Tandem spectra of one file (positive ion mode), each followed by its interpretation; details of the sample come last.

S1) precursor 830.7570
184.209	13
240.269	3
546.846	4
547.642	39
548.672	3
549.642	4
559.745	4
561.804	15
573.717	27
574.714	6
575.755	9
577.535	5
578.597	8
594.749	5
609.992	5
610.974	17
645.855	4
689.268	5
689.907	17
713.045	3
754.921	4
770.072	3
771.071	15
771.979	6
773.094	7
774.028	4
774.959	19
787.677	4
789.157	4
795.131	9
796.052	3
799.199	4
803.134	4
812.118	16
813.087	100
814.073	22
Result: Ion formula probably C53H100NO5+. A better scan would help confirm this. RT 4270 s.

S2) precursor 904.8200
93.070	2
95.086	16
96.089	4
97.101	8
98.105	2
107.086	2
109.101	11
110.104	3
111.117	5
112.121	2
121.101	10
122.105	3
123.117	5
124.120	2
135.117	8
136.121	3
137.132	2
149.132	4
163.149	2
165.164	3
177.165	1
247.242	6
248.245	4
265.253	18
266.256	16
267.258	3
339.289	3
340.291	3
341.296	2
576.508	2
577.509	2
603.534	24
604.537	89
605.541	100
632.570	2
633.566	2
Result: Ion formula probably C57H108NO6+. The selected precursor is its M+2 isotope peak. RT 4283 s.

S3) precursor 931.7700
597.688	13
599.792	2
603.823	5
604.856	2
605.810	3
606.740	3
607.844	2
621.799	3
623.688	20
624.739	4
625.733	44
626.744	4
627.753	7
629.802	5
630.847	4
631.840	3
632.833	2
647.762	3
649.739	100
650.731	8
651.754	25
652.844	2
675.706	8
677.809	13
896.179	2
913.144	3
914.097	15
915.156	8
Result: The ion is C59H104NaO6+. A better scan would help confirm this. RT 4273 s.

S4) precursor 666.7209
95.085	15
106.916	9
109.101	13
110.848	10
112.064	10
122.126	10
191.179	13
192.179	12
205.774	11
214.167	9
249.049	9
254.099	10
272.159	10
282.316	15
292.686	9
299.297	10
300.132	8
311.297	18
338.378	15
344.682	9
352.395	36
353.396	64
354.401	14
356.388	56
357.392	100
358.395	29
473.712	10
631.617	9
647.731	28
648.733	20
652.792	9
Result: Small ions: 109.101 C8H13+, 95.085 C7H11+. No formula scored well. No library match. RT 4278 s.

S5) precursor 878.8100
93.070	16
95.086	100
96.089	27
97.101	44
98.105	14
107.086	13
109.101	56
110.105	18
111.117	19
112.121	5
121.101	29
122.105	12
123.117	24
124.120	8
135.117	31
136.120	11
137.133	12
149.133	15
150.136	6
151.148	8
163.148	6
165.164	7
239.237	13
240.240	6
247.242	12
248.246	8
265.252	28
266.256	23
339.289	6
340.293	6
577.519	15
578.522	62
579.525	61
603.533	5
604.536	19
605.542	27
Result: Ion formula probably C55H106NO6+. The selected precursor is its M+2 isotope peak. RT 4282 s.

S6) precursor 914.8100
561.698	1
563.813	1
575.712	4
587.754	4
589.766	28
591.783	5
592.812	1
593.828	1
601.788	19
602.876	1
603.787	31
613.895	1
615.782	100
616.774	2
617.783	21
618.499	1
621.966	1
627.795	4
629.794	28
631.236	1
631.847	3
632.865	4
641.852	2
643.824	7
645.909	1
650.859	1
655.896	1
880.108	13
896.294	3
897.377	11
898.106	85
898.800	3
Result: Ion formula probably C58H108NO6+. A better scan would help confirm this. RT 4276 s.

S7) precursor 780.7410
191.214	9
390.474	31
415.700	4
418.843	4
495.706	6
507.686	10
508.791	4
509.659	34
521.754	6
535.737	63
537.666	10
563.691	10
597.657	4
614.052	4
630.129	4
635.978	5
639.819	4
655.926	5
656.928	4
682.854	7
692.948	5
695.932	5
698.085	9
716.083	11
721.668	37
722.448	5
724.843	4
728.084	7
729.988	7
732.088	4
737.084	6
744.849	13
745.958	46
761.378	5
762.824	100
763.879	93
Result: Ion formula probably C49H98NO5+. A better scan would help confirm this. RT 4275 s.

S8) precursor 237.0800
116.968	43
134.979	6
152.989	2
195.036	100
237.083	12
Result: Probably not a sample metabolite as such: calcium adduct ion, CaC8H21O3S+. RT 4277 s.

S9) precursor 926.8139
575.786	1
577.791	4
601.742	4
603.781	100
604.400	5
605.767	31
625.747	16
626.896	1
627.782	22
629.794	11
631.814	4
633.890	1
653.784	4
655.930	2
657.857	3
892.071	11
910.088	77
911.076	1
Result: Ion formula probably C59H108NO6+. A better scan would help confirm this. RT 4290 s.

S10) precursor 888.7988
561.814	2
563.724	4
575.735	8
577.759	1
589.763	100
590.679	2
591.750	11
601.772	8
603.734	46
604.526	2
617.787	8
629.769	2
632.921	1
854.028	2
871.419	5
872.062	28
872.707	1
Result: Ion formula probably C56H106NO6+. RT 4265 s.

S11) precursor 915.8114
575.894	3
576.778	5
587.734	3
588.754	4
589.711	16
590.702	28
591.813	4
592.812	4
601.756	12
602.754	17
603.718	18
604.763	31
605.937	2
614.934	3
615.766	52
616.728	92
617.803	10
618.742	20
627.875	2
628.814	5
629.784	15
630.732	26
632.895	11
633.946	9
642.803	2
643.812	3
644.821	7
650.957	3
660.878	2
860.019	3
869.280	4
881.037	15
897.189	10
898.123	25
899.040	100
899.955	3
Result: Ion formula probably C58H108NO6+. The selected precursor is its M+1 isotope peak. RT 4274 s.

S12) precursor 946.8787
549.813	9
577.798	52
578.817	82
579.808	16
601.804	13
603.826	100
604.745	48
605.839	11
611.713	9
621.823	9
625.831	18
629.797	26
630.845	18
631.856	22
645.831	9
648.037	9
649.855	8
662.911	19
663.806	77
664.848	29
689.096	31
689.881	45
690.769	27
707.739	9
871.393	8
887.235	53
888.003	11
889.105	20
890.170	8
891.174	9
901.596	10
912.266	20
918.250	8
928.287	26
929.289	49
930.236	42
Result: Ion formula probably C60H116NO6+. RT 4288 s.

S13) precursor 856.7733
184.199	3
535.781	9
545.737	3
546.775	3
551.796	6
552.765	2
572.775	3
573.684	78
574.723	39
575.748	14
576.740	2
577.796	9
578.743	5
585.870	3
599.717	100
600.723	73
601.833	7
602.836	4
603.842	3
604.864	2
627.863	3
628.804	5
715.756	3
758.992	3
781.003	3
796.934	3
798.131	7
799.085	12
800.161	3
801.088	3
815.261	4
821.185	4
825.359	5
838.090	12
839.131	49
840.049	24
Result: Ion formula probably C55H102NO5+. A better scan would help confirm this. RT 4279 s.

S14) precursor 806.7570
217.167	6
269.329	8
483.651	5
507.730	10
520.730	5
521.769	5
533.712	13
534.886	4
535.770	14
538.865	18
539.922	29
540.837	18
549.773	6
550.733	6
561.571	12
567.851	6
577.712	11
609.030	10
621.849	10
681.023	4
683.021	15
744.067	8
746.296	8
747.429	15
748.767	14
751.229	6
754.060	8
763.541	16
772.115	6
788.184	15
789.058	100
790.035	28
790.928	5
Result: Ion formula probably C51H100NO5+. A better scan would help confirm this. RT 4276 s.

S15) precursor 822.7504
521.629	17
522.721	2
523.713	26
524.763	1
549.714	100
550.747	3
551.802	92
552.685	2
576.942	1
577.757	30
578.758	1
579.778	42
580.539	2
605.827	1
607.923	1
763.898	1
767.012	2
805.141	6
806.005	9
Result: The ion is C51H100NO6+. A better scan would help confirm this. RT 4270 s.

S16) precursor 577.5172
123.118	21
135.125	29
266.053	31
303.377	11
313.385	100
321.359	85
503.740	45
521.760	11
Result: The ion is C37H69O4+. A better scan would help confirm this. RT 4289 s.

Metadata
Species: Homo sapiens
Instrument: LTQ Orbitrap Velos
Study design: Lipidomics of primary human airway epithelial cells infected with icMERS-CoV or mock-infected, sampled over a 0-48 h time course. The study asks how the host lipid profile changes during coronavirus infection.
Material: primary human airway epithelial cells
Time: 24 h
Method: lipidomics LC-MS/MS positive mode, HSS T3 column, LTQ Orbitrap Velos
Treatment: mock infection
Study: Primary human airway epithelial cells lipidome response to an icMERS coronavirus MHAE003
